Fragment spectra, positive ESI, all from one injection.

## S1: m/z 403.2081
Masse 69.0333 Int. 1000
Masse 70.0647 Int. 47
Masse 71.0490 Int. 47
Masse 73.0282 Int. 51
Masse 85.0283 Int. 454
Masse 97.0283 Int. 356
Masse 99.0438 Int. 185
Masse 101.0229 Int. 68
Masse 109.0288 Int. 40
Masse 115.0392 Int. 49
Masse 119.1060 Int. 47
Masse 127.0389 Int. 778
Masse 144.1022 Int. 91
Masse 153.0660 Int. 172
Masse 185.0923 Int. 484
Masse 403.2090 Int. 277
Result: Small ions: 153.0660 C7H9N2O2+, 144.1022 C7H14NO2+, 127.0389 C6H7O3+, 101.0229 C4H5O3+, 99.0438 C5H7O2+, 97.0283 C5H5O2+, 85.0283 C4H5O2+, 73.0282 C3H5O2+, 69.0333 C4H5O+. Elutes at 223 s.

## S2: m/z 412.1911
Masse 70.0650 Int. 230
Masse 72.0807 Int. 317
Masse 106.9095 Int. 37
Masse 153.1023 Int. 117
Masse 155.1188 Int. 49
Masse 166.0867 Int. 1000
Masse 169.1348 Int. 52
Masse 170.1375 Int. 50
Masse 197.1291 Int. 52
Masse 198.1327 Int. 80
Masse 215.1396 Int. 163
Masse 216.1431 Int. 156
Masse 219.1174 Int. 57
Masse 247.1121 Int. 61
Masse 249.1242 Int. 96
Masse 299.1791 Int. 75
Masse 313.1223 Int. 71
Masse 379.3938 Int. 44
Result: Likely formula C19H29N3O5S ([M+H]+, ion C19H30N3O5S+). Elutes at 215 s.
Chance of each structure for C19H29N3O5S [M+H]+: CSCCC(NC(=O)C(N)C(C)(C)O)C(=O)NC(Cc1ccccc1)C(=O)O (in silico): 9% | CC(C)C(N)C(=O)NC(CCS(C)=O)C(=O)NC(Cc1ccccc1)C(=O)O (in silico): 3% | other: 88%
Fragment ions: 70.0650 C4H8N+ | 72.0807 C4H10N+ | 153.1023 C8H13N2O+ | 155.1188 C8H15N2O+ | 166.0867 C9H12NO2+ | 197.1291 C10H17N2O2+ | 215.1396 C10H19N2O3+ | 219.1174 C17H15+ | 247.1121 C18H15O+ | 249.1242 C13H17N2O3+ | 299.1791 C15H27N2O2S+ | 313.1223 C14H21N2O4S+ (C5H9NO lost)

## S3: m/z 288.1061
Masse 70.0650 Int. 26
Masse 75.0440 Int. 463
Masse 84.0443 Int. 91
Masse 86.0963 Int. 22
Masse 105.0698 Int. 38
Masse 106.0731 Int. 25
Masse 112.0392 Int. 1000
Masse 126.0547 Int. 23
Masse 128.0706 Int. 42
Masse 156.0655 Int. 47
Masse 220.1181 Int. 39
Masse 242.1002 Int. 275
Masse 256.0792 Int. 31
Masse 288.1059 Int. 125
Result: Tentative formulas, best first: C10H19NNaO7+ 0.54; C16H18NO2S+ 0.45. Top candidate: [M+Na]+ of C10H19NO7. If C10H19NNaO7+: fragment formulas: 242.1002 C9H17NNaO5+, 156.0655 C7H10NO3+, 128.0706 C6H10NO2+, 112.0392 C5H6NO2+, 84.0443 C4H6NO+, 75.0440 C3H7O2+. Neutral losses: CH2O2 to 242.1002. Elutes at 220 s.

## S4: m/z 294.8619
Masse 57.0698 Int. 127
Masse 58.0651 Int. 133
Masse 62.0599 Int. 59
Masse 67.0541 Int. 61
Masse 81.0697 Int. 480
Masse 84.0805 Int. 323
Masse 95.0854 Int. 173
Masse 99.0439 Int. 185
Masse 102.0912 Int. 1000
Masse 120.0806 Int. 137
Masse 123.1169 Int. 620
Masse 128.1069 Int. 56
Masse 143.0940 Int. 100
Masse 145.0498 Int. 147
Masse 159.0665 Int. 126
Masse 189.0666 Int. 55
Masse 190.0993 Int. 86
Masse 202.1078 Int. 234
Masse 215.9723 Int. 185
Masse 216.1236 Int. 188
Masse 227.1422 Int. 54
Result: Small ions: 84.0805 C5H10N+, 81.0697 C6H9+, 67.0541 C5H7+, 62.0599 C2H8NO+, 58.0651 C3H8N+, 57.0698 C4H9+. Often a marker: 84.0805 (lysine or pipecolate immonium); isomers are possible. Elutes at 224 s.

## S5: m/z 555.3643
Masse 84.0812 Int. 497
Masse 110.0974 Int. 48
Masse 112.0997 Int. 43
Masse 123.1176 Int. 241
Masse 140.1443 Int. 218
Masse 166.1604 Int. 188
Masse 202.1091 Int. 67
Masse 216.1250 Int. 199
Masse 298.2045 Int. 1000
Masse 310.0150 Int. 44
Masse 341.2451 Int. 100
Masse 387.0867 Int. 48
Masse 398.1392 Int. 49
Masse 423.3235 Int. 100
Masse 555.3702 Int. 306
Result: Likely formula C29H50N2O8 ([M+H]+, ion C29H51N2O8+). Elutes at 213 s.
Fragment ions: 84.0812 C5H10N+ | 110.0974 C7H12N+ | 123.1176 C9H15+ | 140.1443 C9H18N+ | 216.1250 C13H16N2O+• | 298.2045 C19H26N2O+• | 555.3702 precursor

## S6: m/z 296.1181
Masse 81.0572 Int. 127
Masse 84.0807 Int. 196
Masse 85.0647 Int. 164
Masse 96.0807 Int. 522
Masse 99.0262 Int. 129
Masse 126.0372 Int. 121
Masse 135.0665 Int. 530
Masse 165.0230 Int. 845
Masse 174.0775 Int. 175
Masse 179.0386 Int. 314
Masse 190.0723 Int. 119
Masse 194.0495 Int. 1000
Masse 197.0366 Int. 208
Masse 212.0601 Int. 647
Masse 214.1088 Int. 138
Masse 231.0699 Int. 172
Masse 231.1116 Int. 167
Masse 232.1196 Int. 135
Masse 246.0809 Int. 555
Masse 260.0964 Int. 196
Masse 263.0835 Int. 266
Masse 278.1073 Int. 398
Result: Tentative composition C12H18N5O2S+. Elutes at 210 s.
Fragment ions: 84.0807 C5H10N+ | 85.0647 C5H9O+ | 96.0807 C6H10N+ | 99.0262 C5H7S+ | 126.0372 C6H8NS+ | 135.0665 C6H7N4+ | 165.0230 C6H5N4S+ | 174.0775 C8H8N5+ | 179.0386 C7H7N4S+ | 190.0723 C8H8N5O+ | 194.0495 C7H8N5S+ | 197.0366 C6H7N5OS+• | 212.0601 C7H10N5OS+ (C5H8O lost) | 214.1088 C11H12N5+ (CH6O2S lost) | 231.0699 C11H11N4S+ (CH7NO2 lost) | 231.1116 C11H13N5O+• | 232.1196 C11H14N5O+ (CH4OS lost) | 246.0809 C11H12N5S+ (CH6O2 lost) | 260.0964 C12H14N5S+ (2 H2O lost) | 263.0835 C11H13N5OS+• | 278.1073 C12H16N5OS+ (H2O lost)

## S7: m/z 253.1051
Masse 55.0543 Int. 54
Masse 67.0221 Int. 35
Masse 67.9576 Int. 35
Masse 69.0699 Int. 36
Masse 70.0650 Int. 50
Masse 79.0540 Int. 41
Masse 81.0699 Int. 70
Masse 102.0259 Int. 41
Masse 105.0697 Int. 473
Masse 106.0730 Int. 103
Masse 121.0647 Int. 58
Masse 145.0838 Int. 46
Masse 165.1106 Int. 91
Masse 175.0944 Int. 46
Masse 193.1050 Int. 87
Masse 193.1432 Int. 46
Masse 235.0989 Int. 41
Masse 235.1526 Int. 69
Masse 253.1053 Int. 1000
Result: Small ions: 121.0647 C8H9O+, 105.0697 C8H9+, 81.0699 C6H9+, 79.0540 C6H7+, 70.0650 C4H8N+, 69.0699 C5H9+, 55.0543 C4H7+. Elutes at 225 s.

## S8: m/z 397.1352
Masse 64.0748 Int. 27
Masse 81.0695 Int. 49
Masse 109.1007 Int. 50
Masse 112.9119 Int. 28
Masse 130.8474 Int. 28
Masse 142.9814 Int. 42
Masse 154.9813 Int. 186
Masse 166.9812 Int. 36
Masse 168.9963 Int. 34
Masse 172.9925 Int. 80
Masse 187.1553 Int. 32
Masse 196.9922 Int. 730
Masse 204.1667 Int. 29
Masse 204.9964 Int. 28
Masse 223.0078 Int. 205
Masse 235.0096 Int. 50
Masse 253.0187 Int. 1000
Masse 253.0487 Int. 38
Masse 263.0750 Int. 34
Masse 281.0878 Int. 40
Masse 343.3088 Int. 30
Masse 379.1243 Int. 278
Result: Neutral losses: H2O to 379.1243. Small ions: 109.1007 C8H13+. Elutes at 217 s.

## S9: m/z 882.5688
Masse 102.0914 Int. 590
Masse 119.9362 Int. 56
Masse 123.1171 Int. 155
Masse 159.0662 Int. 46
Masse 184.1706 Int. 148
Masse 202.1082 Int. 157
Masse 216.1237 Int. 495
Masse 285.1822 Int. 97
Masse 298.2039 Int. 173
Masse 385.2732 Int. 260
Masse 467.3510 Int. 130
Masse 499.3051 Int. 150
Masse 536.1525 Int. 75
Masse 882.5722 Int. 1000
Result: Small ions: 159.0662 C8H7N4+, 123.1171 C9H15+, 102.0914 C5H12NO+. Elutes at 221 s.

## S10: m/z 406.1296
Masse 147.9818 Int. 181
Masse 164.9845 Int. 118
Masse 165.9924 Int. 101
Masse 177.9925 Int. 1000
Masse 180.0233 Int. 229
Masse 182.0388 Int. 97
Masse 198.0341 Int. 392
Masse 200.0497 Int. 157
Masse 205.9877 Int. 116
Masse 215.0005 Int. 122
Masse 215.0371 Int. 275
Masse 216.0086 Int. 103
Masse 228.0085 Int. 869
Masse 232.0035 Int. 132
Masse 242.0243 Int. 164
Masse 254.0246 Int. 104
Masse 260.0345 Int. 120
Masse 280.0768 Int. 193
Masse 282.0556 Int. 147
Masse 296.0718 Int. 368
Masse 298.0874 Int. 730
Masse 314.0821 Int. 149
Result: Tentative formulas, best first: C18H25NNaO6S+ 0.30. Elutes at 218 s.

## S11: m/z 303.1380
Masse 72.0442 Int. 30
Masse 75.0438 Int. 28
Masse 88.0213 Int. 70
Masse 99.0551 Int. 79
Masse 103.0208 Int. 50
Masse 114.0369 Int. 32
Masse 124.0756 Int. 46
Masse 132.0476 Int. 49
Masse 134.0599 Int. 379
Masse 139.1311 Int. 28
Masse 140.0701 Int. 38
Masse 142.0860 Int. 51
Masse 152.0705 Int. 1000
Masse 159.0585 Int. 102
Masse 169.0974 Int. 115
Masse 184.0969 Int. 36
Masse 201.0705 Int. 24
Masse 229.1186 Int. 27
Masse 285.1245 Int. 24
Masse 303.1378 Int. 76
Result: Tentative composition C13H23N2O4S+. Elutes at 210 s.
Fragment ions: 88.0213 C3H6NS+ | 99.0551 C4H7N2O+ | 103.0208 C4H7OS+ | 124.0756 C7H10NO+ | 132.0476 C5H10NOS+ | 134.0599 C8H8NO+ | 142.0860 C7H12NO2+ | 152.0705 C8H10NO2+ | 159.0585 C6H11N2OS+ | 169.0974 C8H13N2O2+ | 303.1378 precursor

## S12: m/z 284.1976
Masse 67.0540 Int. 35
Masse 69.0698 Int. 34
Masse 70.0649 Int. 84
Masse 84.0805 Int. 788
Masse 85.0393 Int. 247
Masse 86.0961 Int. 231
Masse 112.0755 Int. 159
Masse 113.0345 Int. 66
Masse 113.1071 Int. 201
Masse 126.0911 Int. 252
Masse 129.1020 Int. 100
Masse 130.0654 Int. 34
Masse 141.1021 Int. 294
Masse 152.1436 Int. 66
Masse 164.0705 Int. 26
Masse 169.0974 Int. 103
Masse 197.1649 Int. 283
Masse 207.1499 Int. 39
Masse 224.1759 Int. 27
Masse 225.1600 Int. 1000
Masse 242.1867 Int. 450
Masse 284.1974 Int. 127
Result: Likely formula C14H25N3O3 ([M+H]+, ion C14H26N3O3+). Elutes at 214 s.
Chance of each structure for C14H25N3O3 [M+H]+: CC(=O)NCCCCC1NC(=O)C(CC(C)C)NC1=O (in silico): 15% | other: 85%
Fragment ions: 70.0649 C4H8N+ | 84.0805 C5H10N+ | 85.0393 C3H5N2O+ | 86.0961 C5H12N+ | 112.0755 C6H10NO+ | 113.0345 C4H5N2O2+ | 113.1071 C6H13N2+ | 126.0911 C7H12NO+ | 129.1020 C6H13N2O+ | 141.1021 C7H13N2O+ | 152.1436 C10H18N+ | 169.0974 C8H13N2O2+ | 197.1649 C11H21N2O+ (C3H5NO2 lost) | 225.1600 C12H21N2O2+ (C2H5NO lost) | 242.1867 C12H24N3O2+ (C2H2O lost) | 284.1974 precursor

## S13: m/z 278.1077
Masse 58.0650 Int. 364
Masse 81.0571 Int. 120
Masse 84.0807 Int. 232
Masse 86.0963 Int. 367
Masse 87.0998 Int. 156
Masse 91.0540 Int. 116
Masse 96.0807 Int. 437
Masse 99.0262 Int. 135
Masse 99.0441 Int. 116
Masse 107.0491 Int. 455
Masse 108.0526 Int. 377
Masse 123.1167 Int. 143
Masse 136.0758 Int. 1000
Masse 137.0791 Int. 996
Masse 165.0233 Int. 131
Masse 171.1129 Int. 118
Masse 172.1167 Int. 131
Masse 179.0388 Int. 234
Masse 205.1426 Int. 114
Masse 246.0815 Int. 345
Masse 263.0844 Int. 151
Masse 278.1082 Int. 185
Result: Tentative composition C12H16N5OS+. Another ion of the same compound would help confirm this. Elutes at 210 s.
Fragment ions: 58.0650 C3H8N+ | 84.0807 C5H10N+ | 86.0963 C5H12N+ | 91.0540 C7H7+ | 96.0807 C6H10N+ | 99.0262 C5H7S+ | 107.0491 C7H7O+ | 123.1167 C9H15+ | 136.0758 C8H10NO+ | 165.0233 C6H5N4S+ | 179.0388 C7H7N4S+ (C5H9NO lost) | 246.0815 C11H12N5S+ (CH4O lost) | 263.0844 C11H13N5OS+• | 278.1082 precursor

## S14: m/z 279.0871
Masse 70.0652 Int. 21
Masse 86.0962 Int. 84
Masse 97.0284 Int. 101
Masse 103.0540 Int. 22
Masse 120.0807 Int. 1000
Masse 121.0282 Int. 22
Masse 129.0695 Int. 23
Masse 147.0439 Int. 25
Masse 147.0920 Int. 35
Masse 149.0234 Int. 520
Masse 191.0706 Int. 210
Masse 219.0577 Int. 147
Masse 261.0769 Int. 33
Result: Tentative formulas, best first: C6H21N2O6P2+ 0.19. Small ions: 120.0807 C8H10N+, 97.0284 C5H5O2+, 86.0962 C5H12N+. Often a marker: 120.0807 (phenylalanine immonium); isomers are possible. Elutes at 214 s.

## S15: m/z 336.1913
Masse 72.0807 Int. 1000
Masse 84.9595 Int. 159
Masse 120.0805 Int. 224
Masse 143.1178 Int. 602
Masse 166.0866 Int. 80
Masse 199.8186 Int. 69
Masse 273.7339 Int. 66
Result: Likely formula C17H25N3O4 ([M+H]+, ion C17H26N3O4+). Elutes at 222 s.
Chance of each structure for C17H25N3O4 [M+H]+: Ala-Val-Phe, CC(N)C(=O)NC(C(=O)NC(Cc1ccccc1)C(=O)O)C(C)C: 24% | Val-Ala-Phe, CC(NC(=O)C(N)C(C)C)C(=O)NC(Cc1ccccc1)C(=O)O: 22% | other: 54%
Fragment ions: 72.0807 C4H10N+ | 120.0805 C8H10N+ | 143.1178 C7H15N2O+ | 166.0866 C9H12NO2+

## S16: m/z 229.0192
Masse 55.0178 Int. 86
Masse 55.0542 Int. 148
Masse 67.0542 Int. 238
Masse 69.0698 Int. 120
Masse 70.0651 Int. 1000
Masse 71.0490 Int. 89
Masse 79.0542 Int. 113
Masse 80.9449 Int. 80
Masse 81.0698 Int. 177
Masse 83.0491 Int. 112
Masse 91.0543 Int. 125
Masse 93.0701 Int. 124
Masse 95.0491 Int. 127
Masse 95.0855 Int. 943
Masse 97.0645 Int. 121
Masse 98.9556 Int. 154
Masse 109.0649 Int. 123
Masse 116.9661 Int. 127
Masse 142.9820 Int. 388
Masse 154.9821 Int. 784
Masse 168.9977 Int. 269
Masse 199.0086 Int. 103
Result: Neutral losses: CH2O to 199.0086, C2H4O2 to 168.9977. Elutes at 216 s.

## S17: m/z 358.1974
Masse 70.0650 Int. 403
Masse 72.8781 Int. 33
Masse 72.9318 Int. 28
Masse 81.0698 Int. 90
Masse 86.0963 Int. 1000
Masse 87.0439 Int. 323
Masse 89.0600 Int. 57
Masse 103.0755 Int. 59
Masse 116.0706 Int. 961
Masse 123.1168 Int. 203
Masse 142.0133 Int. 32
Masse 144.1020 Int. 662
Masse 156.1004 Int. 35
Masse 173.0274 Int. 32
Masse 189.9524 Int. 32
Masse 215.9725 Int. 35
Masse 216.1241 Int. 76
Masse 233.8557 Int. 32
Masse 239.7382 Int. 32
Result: Likely formula C16H27N3O6 ([M+H]+, ion C16H28N3O6+). Elutes at 224 s.
Chance of each structure: CCC(C)C(NC(=O)C1OC1C(C)=O)C(=O)N1CCCC1C(=O)O as [M+NH4]+: 17% | Leu-Glu-Pro, CC(C)CC(N)C(=O)NC(CCC(=O)O)C(=O)N1CCCC1C(=O)O as [M+H]+: 3% | Ile-Glu-Pro, CCC(C)C(N)C(=O)NC(CCC(=O)O)C(=O)N1CCCC1C(=O)O as [M+H]+: 3% | other: 77%
Fragment ions: 70.0650 C4H8N+ | 81.0698 C6H9+ | 86.0963 C5H12N+ | 87.0439 C4H7O2+ | 89.0600 C4H9O2+ | 103.0755 C5H11O2+ | 116.0706 C5H10NO2+ | 123.1168 C9H15+ | 144.1020 C7H14NO2+

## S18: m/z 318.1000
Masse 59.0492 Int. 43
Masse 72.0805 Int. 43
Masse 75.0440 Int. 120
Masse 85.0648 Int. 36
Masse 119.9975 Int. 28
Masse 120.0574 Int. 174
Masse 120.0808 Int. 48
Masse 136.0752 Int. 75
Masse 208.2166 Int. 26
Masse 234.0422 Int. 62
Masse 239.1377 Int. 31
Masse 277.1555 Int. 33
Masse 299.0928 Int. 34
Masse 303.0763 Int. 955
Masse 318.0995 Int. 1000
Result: Tentative composition C12H17N5NaO2S+. Another ion of the same compound would help confirm this. Elutes at 210 s.
Fragment ions: 59.0492 C3H7O+ | 72.0805 C4H10N+ | 75.0440 C3H7O2+ | 120.0574 C8H8O+• | 120.0808 C8H10N+ | 136.0752 C8H10NO+ | 234.0422 C7H9N5NaOS+ (C5H8O lost) | 303.0763 C11H14N5NaO2S+• | 318.0995 precursor

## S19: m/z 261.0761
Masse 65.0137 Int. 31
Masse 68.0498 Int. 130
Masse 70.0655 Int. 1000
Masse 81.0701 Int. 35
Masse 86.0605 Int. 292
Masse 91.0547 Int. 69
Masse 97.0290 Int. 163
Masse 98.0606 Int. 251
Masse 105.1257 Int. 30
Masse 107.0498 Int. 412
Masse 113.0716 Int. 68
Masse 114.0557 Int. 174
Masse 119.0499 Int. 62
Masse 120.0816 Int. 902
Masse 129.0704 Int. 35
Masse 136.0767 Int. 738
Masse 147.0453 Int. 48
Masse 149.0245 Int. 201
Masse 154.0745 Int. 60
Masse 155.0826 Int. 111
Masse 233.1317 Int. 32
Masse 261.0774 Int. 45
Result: Small ions: 113.0716 C5H9N2O+, 98.0606 C5H8NO+, 97.0290 C5H5O2+, 91.0547 C7H7+, 86.0605 C4H8NO+, 70.0655 C4H8N+, 68.0498 C4H6N+. Often a marker: 70.0655 (proline immonium); isomers are possible. Elutes at 214 s.

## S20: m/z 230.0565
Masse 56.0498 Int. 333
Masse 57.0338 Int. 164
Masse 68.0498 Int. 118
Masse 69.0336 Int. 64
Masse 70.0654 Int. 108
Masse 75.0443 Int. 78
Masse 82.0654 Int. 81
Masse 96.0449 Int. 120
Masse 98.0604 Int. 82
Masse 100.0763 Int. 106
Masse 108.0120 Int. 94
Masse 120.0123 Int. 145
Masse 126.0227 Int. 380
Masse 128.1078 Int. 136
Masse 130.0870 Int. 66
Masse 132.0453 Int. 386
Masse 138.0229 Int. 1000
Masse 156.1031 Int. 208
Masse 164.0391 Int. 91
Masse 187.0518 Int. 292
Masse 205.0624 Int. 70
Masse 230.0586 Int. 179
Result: Small ions: 100.0763 C5H10NO+, 98.0604 C5H8NO+, 96.0449 C5H6NO+, 82.0654 C5H8N+, 75.0443 C3H7O2+, 70.0654 C4H8N+, 69.0336 C4H5O+, 68.0498 C4H6N+, 57.0338 C3H5O+, 56.0498 C3H6N+. Elutes at 208 s.

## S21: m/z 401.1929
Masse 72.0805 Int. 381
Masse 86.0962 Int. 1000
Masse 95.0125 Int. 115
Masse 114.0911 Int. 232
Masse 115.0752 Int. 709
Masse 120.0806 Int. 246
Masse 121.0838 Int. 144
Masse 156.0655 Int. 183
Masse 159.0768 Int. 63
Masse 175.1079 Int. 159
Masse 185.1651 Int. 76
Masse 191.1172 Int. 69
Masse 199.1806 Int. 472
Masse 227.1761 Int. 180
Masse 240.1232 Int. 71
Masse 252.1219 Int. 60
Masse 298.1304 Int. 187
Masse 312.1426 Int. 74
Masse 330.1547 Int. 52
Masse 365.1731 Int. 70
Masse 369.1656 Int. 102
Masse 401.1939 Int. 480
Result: Tentative formulas, best first: C18H29N2O8+ 0.39. Neutral losses: CH4O to 369.1656. Small ions: 159.0768 C6H11N2O3+, 156.0655 C7H10NO3+, 120.0806 C8H10N+, 115.0752 C6H11O2+, 114.0911 C6H12NO+, 95.0125 C5H3O2+, 86.0962 C5H12N+, 72.0805 C4H10N+. Often a marker: 120.0806 (phenylalanine immonium), 86.0962 (leucine or isoleucine immonium); isomers are possible. Elutes at 210 s.

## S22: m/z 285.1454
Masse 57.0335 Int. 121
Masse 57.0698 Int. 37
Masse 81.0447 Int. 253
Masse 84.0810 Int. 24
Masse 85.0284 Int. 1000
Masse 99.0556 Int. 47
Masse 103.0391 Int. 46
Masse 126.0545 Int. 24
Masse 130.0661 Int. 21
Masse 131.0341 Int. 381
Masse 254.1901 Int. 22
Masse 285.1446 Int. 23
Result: Tentative formulas, best first: C13H21N2O5+ 0.77. Top candidate: [M+H]+ of C13H20N2O5. If C13H21N2O5+: assigned ions: 131.0341 C5H7O4+, 103.0391 C4H7O3+, 99.0556 C4H7N2O+, 85.0284 C4H5O2+, 81.0447 C4H5N2+, 57.0335 C3H5O+. Elutes at 215 s.

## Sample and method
Organism or sample type: Streptomyces coelicolor
Mass spectrometer: Orbitrap ID-X
Preparation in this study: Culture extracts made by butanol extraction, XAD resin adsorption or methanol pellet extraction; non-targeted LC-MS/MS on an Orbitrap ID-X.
Run details: extract: butanol; method: Orbitrap ID-X LC-MS/MS
Data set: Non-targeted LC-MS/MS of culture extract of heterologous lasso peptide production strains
